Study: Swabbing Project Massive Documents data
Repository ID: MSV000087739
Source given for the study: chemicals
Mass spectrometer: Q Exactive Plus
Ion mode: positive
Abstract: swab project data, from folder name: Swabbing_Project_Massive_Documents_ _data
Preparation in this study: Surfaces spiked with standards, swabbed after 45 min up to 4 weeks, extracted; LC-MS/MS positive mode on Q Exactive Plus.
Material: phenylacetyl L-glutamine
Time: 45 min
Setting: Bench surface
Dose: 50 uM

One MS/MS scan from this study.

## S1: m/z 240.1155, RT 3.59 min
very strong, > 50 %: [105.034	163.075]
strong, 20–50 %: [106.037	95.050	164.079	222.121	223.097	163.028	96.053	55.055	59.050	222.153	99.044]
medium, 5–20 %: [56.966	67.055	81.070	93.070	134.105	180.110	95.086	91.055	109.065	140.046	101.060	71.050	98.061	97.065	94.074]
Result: Fragments with one fitting formula: 95.086 C7H11+, 93.070 C7H9+, 91.055 C7H7+, 81.070 C6H9+, 71.050 C4H7O+, 67.055 C5H7+, 59.050 C3H7O+, 55.055 C4H7+.
